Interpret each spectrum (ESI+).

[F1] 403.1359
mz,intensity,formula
69.0335,1,C4H5O+
85.0283,14,C4H5O2+
87.0440,1,C4H7O2+
89.0595,4,C4H9O2+
109.1011,3,C8H13+
123.1167,22,C9H15+
125.0594,1,C7H9O2+
133.0856,5,C6H13O3+
147.1165,4,C11H15+
149.0959,2,C10H13O+
185.0807,4,C9H13O4+
189.1272,7,C13H17O+
207.0654,6,C11H11O4+ (loss of C8H13NaO4)
207.1378,18,C13H19O2+ (loss of C6H5NaO6)
225.0747,3,C11H13O5+ (loss of C8H11NaO3)
225.1478,5,C13H21O3+ (loss of C6H3NaO5)
357.2113,2,
403.1357,100,C19H24NaO8+ precursor
What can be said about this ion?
Best ion formula, uncertain: C19H24NaO8+. This scan alone may not settle the call. Retention 133 s.

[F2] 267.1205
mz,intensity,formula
73.0284,3,C3H5O2+ (loss of C9H15NaO3)
89.0595,3,C4H9O2+ (loss of C8H11NaO3)
95.0491,4,C6H7O+ (loss of C6H13NaO4)
99.0440,8,C5H7O2+ (loss of C7H13NaO3)
109.0648,4,C7H9O+ (loss of C5H11NaO4)
121.1012,3,C9H13+ (loss of C3H7NaO5)
123.0801,4,C8H11O+ (loss of C4H9NaO4)
125.0597,4,C7H9O2+ (loss of C5H11NaO3)
149.0957,3,C10H13O+ (loss of C2H7NaO4)
167.1064,3,C10H15O2+ (loss of C2H5NaO3)
189.1270,3,
191.1062,4,C12H15O2+ (loss of H5NaO3)
207.0996,6,C10H16NaO3+ (loss of C2H4O2)
209.1170,10,C12H17O3+ (loss of H3NaO2)
231.1373,5,
249.1108,6,
249.1483,10,
267.1205,100,C12H20NaO5+ precursor
What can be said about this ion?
Likely formula C12H20O5 ([M+Na]+, ion C12H20NaO5+). Retention 141 s.

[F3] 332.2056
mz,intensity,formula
99.0440,4,C5H7O2+
105.0334,9,C7H5O+
109.0650,2,
113.0597,3,
118.0861,24,
123.0440,4,
137.0595,6,C8H9O2+ (loss of C8H21NO4)
149.0596,100,C9H9O2+ (loss of C7H21NO4)
150.0630,6,
163.0388,4,C9H7O3+ (loss of C7H23NO3)
167.0702,10,C9H11O3+ (loss of C7H19NO3)
177.0672,9,
181.0492,4,
183.1016,3,
228.1589,3,
250.1437,3,
287.0801,7,
297.1329,2,
Annotation?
Best ion formula, uncertain: C16H30NO6+. This scan alone may not settle the call. Retention 140 s.

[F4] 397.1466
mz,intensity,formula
167.0702,8,C9H11O3+
185.0419,4,C6H10NaO5+
185.0800,1,C9H13O4+
219.0622,1,C10H12NaO4+ (loss of C7H14O5)
234.0860,11,C11H15NaO4+•
235.0937,14,C11H16NaO4+ (loss of C6H10O5)
236.0967,1,
345.1324,1,
366.1273,1,
367.1355,1,C16H24NaO8+ (loss of CH2O)
379.1731,1,
397.1453,100,C17H26NaO9+ precursor
Best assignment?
Tentatively Dihydrosyringin, COc1cc(CCCO)cc(OC)c1OC1OC(CO)C(O)C(O)C1O or a related isomer (C17H26O9, [M+Na]+). Retention 135 s.
Candidates for C17H26O9 [M+Na]+, with the chance of each: Dihydrosyringin, COc1cc(CCCO)cc(OC)c1OC1OC(CO)C(O)C(O)C1O 41%; other 59%

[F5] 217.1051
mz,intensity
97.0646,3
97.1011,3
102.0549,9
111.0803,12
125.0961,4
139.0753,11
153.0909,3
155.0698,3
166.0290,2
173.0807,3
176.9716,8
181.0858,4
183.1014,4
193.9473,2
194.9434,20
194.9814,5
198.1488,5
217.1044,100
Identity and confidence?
Best ion formula, uncertain: C9H14N4NaO+. This scan alone may not settle the call. Retention 143 s.

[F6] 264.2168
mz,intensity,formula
71.0491,25,C4H7O+ (loss of C9H23NO3)
81.0699,23,C6H9+ (loss of C7H21NO4)
93.0699,29,C7H9+ (loss of C6H21NO4)
95.0854,24,C7H11+ (loss of C6H19NO4)
97.0649,21,C6H9O+ (loss of C7H21NO3)
99.0439,48,C5H7O2+ (loss of C8H23NO2)
109.0646,23,C7H9O+ (loss of C6H21NO3)
119.0855,22,C9H11+ (loss of C4H19NO4)
123.0803,24,C8H11O+ (loss of C5H19NO3)
161.0960,21,
173.0596,33,
183.1378,100,C11H19O2+ (loss of C2H11NO2)
187.1116,25,
201.1484,86,C11H21O3+ (loss of C2H9NO)
205.0859,39,
205.1224,29,
207.1011,27,
247.1323,41,
Which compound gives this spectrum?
Likely formula C13H26O4 ([M+NH4]+, ion C13H30NO4+). Retention 145 s.

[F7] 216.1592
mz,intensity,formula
61.0398,8,
69.0699,6,C5H9+ (loss of C6H13NO3)
86.0599,29,C4H8NO+ (loss of C7H14O2)
87.0440,23,C4H7O2+ (loss of C7H15NO)
95.0854,14,C7H11+ (loss of C4H11NO3)
98.0599,7,C5H8NO+ (loss of C6H14O2)
111.0804,12,C7H11O+ (loss of C4H11NO2)
130.1227,13,C7H16NO+ (loss of C4H6O2)
139.0753,12,C8H11O2+ (loss of C3H11NO)
151.9373,11,
155.1065,23,C9H15O2+ (loss of C2H7NO)
156.1102,10,
156.1379,7,C9H18NO+ (loss of C2H4O2)
181.0858,33,
198.1487,100,C11H20NO2+ (loss of H2O)
199.0965,12,
199.1516,7,
216.1593,34,C11H22NO3+ precursor
Which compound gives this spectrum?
Likely formula C11H21NO3 ([M+H]+, ion C11H22NO3+). Retention 130 s.

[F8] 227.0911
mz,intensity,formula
73.0284,7,C3H5O2+ (loss of C8H10O3)
100.1120,90,
109.0647,8,C7H9O+ (loss of C4H6O4)
123.0803,8,C8H11O+ (loss of C3H4O4)
139.0753,15,C8H11O2+ (loss of C3H4O3)
140.0468,6,
152.0466,7,
155.0701,20,C8H11O3+ (loss of C3H4O2)
166.0623,16,C9H10O3+•
167.0701,100,C9H11O3+ (loss of C2H4O2)
167.1066,6,
178.0623,51,C10H10O3+•
181.0495,14,C9H9O4+ (loss of C2H6O)
181.0856,17,C10H13O3+ (loss of CH2O2)
195.0651,25,C10H11O4+ (loss of CH4O)
209.0807,55,C11H13O4+ (loss of H2O)
209.1660,26,
227.0911,37,C11H15O5+ precursor
What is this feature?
Best ion formula, uncertain: C11H15O5+. May be an in-source fragment. Retention 137 s.

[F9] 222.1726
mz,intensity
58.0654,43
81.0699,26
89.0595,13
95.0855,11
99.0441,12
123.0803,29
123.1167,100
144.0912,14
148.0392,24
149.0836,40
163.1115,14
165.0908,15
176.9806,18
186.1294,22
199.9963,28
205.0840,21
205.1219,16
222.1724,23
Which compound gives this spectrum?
Low-mass fragments fit 163.1115 C11H15O+, 58.0654 C3H8N+. Formula: undetermined. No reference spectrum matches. Retention 144 s.

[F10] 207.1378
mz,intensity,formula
84.9596,67,
85.0283,44,C4H5O2+ (loss of C9H14)
95.0854,70,C7H11+ (loss of C6H8O2)
102.9702,18,
105.0698,17,C8H9+ (loss of C5H10O2)
107.0854,22,C8H11+ (loss of C5H8O2)
119.0855,24,C9H11+ (loss of C4H8O2)
121.1010,18,C9H13+ (loss of C4H6O2)
123.0803,53,C8H11O+ (loss of C5H8O)
123.1167,39,C9H15+ (loss of C4H4O2)
143.9967,42,
147.1167,31,C11H15+ (loss of C2H4O2)
149.0959,89,C10H13O+ (loss of C3H6O)
161.1323,19,C12H17+ (loss of CH2O2)
165.1271,19,C11H17O+ (loss of C2H2O)
184.9691,52,
189.1272,38,C13H17O+ (loss of H2O)
207.1378,100,C13H19O2+ precursor
What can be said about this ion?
Likely formula C13H18O2 ([M+H]+, ion C13H19O2+). Retention 143 s.
Candidates for C13H18O2 [M+H]+, with the chance of each: 3,5,5-trimethyl-4-[(E)-3-oxobut-1-enyl]cyclohex-3-en-1-one, CC(=O)C=CC1=C(C)CC(=O)CC1(C)C 7%; 4-Oxo-b-ionone, CC(=O)C=CC1=C(C)C(=O)CCC1(C)C 3%; other 90%

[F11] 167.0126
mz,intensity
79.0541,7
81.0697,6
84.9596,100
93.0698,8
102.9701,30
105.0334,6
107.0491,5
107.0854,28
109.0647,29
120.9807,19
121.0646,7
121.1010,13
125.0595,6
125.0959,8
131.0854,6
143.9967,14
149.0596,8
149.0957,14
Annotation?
Likely calcium adduct ion: CaC5H7N2O2+. Retention 142 s.

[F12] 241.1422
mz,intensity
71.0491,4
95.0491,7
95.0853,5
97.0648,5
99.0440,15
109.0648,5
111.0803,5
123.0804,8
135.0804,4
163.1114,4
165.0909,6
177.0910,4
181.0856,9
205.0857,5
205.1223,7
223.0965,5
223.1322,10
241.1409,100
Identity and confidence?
Mass differences fit H2O to 223.1322, 2 H2O to 205.1223, C6H10O4 to 95.0853. Low-mass fragments fit 165.0909 C10H13O2+, 163.1114 C11H15O+, 135.0804 C9H11O+, 123.0804 C8H11O+, 111.0803 C7H11O+, 109.0648 C7H9O+, 99.0440 C5H7O2+, 97.0648 C6H9O+, 95.0853 C7H11+, 95.0491 C6H7O+, 71.0491 C4H7O+. Formula: undetermined. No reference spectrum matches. Retention 134 s.

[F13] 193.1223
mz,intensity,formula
59.0494,53,C3H7O+ (loss of C9H10O)
93.0698,15,C7H9+ (loss of C5H8O2)
105.0698,17,C8H9+ (loss of C4H8O2)
107.0854,10,C8H11+ (loss of C4H6O2)
111.0440,16,C6H7O2+ (loss of C6H10)
125.0595,24,C7H9O2+ (loss of C5H8)
133.0284,9,
133.0647,27,C9H9O+ (loss of C3H8O)
133.1010,30,C10H13+ (loss of C2H4O2)
135.0439,11,C8H7O2+ (loss of C4H10)
135.0803,70,C9H11O+ (loss of C3H6O)
151.1115,9,C10H15O+ (loss of C2H2O)
153.0544,46,
161.0595,41,
169.9729,11,
175.1115,14,C12H15O+ (loss of H2O)
179.0337,100,
193.1217,27,C12H17O2+ precursor
Identity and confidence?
The ion is C12H17O2+. Retention 139 s.

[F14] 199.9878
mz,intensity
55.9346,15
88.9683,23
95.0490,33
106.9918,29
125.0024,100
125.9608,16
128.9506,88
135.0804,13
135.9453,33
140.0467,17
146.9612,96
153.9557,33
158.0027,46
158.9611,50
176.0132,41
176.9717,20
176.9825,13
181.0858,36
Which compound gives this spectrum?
Likely iron adduct ion: FeC5H8N2O3+. Retention 133 s.

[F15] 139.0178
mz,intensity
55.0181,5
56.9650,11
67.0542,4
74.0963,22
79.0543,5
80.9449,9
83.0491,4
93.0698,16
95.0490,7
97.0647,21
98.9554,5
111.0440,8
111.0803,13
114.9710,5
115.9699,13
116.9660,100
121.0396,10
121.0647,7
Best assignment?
Formula: undetermined. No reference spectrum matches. Retention 142 s.

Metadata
Source given for the study: built environment
Instrument: Q Exactive
This injection: method: C18 positive ESI Q Exactive Plus; setting: office building; material: vinyl surface swab; extract: 50% ethanol; surface location: elevatorFloor
Study: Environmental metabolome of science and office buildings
Keywords: built environment
Accession: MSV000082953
